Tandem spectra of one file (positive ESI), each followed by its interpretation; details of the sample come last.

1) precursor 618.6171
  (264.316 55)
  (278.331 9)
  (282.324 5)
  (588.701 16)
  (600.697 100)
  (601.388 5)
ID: The ion is C41H80NO2+. A better scan would help confirm this. Much of the strong signal is not assigned to this ion. Retention 65.0 min.

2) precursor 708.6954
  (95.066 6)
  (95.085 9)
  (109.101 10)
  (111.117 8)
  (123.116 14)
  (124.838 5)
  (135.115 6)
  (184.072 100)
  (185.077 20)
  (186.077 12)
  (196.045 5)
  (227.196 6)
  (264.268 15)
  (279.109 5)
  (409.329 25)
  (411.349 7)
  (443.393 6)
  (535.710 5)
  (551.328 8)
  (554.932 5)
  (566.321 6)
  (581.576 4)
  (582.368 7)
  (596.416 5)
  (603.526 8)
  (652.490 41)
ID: By mass alone: 123.116 C9H15+, 111.117 C8H15+, 109.101 C8H13+, 95.085 C7H11+. No confident formula. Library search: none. Retention 65.8 min.

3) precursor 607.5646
  (137.132 8) = C10H17+
  (151.101 5)
  (165.187 4)
  (193.236 4)
  (249.292 21)
  (267.303 100) = C19H39+
  (268.311 18)
  (323.355 7)
  (325.363 5)
  (590.799 17)
ID: Ion formula probably C39H75O4+. Retention 65.5 min.

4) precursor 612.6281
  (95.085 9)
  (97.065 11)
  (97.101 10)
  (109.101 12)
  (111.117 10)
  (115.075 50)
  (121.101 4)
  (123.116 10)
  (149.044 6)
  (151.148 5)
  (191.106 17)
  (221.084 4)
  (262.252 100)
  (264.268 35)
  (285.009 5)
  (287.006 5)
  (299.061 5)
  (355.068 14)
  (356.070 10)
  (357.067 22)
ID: By mass alone: 151.148 C11H19+, 123.116 C9H15+, 111.117 C8H15+, 109.101 C8H13+, 97.101 C7H13+, 95.085 C7H11+. Tentative formulas, best first: C39H82NO3+ (score 0.31, explains 72%). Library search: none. Retention 65.3 min.

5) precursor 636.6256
  (95.085 28) = C7H11+
  (97.065 9) = C6H9O+
  (97.101 52) = C7H13+
  (109.101 23) = C8H13+
  (111.116 32) = C8H15+
  (123.116 14) = C9H15+
  (245.116 25)
  (246.119 10)
  (250.253 18) = C17H32N+
  (268.262 12) = C17H34NO+
  (281.247 63) = C18H33O2+
  (284.294 14) = C18H38NO+
  (296.330 29) = C20H42N+
  (300.325 13) = C19H42NO+
  (310.344 10) = C21H44N+
  (313.178 23)
  (314.182 20)
  (324.361 79) = C22H46N+
  (328.354 10)
  (337.309 29) = C22H41O2+
  (338.377 9) = C23H48N+
  (352.392 100) = C24H50N+
  (356.388 17) = C23H50NO+
  (368.385 10) = C24H50NO+
  (380.387 14) = C25H50NO+
  (618.601 22)
  (618.709 27)
  (621.517 19)
ID: Probably Cer 41:1;O2, C41H81NO3, as [M+H]+. Retention 65.0 min.

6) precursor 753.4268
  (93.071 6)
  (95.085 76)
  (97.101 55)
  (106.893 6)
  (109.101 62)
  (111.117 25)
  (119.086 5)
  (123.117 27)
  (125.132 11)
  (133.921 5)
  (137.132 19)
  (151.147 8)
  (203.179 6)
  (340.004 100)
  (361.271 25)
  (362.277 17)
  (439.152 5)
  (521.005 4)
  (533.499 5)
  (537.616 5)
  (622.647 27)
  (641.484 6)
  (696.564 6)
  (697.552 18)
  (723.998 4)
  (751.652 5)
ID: By mass alone: 137.132 C10H17+, 125.132 C9H17+, 123.117 C9H15+, 119.086 C9H11+, 111.117 C8H15+, 109.101 C8H13+, 97.101 C7H13+, 95.085 C7H11+, 93.071 C7H9+. No confident formula. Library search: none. Retention 65.5 min.

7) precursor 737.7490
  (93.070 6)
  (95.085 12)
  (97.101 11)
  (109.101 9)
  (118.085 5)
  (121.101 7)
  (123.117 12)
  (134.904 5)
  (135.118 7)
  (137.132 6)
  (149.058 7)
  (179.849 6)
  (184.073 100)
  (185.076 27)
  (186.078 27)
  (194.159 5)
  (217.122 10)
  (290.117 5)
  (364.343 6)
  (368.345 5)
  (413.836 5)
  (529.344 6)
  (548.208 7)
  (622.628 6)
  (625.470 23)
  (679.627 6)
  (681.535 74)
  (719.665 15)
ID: By mass alone: 135.118 C10H15+, 123.117 C9H15+, 121.101 C9H13+, 109.101 C8H13+, 97.101 C7H13+, 95.085 C7H11+, 93.070 C7H9+. No confident formula. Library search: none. Retention 65.9 min.

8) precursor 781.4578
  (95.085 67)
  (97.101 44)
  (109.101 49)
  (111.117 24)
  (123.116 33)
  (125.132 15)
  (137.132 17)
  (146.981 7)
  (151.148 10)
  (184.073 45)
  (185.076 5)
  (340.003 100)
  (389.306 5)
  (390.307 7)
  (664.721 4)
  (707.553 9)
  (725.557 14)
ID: By mass alone: 151.148 C11H19+, 137.132 C10H17+, 125.132 C9H17+, 123.116 C9H15+, 111.117 C8H15+, 109.101 C8H13+, 97.101 C7H13+, 95.085 C7H11+. No confident formula. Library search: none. Retention 66.0 min.

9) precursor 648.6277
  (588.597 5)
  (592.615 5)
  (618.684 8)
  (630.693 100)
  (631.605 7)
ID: The ion is C42H82NO3+. A better scan would help confirm this. Retention 65.2 min.

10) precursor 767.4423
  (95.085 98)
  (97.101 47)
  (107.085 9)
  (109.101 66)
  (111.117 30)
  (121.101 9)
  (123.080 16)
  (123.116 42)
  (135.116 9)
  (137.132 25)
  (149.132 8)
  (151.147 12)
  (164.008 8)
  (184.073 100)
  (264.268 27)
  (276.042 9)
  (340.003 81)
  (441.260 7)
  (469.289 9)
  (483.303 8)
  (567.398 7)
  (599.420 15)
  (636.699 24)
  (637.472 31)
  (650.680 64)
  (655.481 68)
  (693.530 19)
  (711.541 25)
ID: By mass alone: 149.132 C11H17+, 123.116 C9H15+, 121.101 C9H13+, 111.117 C8H15+, 109.101 C8H13+, 107.085 C8H11+, 97.101 C7H13+, 95.085 C7H11+. No confident formula. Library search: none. Retention 65.5 min.

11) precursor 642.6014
  (123.116 5) = C9H15+
  (132.138 21) = C7H18NO+
  (204.101 8)
  (264.268 76) = C18H34N+
  (292.299 56) = C20H38N+
  (370.366 7) = C23H48NO2+
  (371.370 15)
  (372.374 10)
  (427.433 14)
  (428.436 12)
  (497.548 12)
  (510.561 22) = C34H72NO+
  (511.562 100)
  (586.444 11)
  (624.668 5)
  (642.603 86) = C39H80NO5+ (precursor)
ID: Ion formula probably C39H80NO5+. Retention 65.4 min.

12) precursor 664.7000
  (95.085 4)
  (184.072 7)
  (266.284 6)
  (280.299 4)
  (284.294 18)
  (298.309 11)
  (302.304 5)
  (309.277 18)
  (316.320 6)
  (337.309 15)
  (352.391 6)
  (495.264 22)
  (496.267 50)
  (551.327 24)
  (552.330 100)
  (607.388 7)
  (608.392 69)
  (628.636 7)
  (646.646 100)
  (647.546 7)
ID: Likely inorganic or metal-containing ion. A better scan would help confirm this. Retention 65.7 min.

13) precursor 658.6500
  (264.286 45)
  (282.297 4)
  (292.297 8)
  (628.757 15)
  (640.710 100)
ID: The ion is C44H84NO2+. A better scan would help confirm this. Much of the strong signal is not assigned to this ion. Retention 65.8 min.

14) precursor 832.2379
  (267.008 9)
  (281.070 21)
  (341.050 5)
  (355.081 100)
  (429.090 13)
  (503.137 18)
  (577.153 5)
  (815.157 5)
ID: Likely siloxane background ion. A better scan would help confirm this. Retention 65.1 min.

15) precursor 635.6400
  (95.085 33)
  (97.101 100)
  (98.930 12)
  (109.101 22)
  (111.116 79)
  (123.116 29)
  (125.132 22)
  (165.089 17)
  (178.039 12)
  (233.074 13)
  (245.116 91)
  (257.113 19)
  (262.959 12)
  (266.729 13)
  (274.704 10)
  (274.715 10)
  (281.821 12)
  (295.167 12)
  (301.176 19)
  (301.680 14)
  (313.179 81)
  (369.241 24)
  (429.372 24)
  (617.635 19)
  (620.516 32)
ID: By mass alone: 125.132 C9H17+, 123.116 C9H15+, 111.116 C8H15+, 109.101 C8H13+, 97.101 C7H13+, 95.085 C7H11+. No confident formula. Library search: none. Retention 65.4 min.

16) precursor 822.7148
  (184.073 8)
  (252.268 13) = C17H34N+
  (264.268 100) = C18H34N+
  (265.272 5)
  (282.279 13) = C18H36NO+
  (292.299 22) = C20H38N+
  (644.669 5) = C44H86NO+
ID: A weak lead: HexCer 44:1;O2, C50H97NO8, [M+H-H2O]+. Retention 65.5 min.

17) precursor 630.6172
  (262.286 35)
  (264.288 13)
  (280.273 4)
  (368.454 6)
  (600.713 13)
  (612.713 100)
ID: The ion is C42H80NO2+. A better scan would help confirm this. Much of the strong signal is not assigned to this ion. Retention 65.1 min.

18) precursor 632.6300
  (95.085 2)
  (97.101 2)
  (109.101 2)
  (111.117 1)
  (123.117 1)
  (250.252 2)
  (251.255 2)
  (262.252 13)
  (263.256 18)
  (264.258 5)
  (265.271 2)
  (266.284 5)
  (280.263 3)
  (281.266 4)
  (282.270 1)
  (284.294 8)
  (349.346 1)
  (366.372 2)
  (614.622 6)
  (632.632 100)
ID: Neutral losses: H2O to 614.622. By mass alone: 123.117 C9H15+, 109.101 C8H13+, 97.101 C7H13+, 95.085 C7H11+. No confident formula. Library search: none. Retention 64.9 min.

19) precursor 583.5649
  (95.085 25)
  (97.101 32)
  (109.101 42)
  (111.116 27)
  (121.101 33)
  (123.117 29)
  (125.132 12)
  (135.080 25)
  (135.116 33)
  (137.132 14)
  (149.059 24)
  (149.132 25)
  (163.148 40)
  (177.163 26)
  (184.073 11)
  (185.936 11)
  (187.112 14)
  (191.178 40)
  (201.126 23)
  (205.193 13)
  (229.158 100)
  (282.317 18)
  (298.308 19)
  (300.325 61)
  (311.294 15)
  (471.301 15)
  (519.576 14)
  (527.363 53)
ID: By mass alone: 163.148 C12H19+, 149.132 C11H17+, 137.132 C10H17+, 135.116 C10H15+, 125.132 C9H17+, 123.117 C9H15+, 121.101 C9H13+, 111.116 C8H15+, 97.101 C7H13+, 95.085 C7H11+. No confident formula. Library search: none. Retention 65.5 min.

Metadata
Organism: Homo sapiens
MS platform: LTQ Orbitrap Velos
Preparation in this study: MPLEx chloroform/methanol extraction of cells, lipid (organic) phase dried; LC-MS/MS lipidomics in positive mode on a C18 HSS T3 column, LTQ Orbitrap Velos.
Run details: time: 48 h; treatment: mock infection (control); method: lipidomics LC-MS/MS, HSST3 column, positive mode; material: primary lung fibroblasts
Project: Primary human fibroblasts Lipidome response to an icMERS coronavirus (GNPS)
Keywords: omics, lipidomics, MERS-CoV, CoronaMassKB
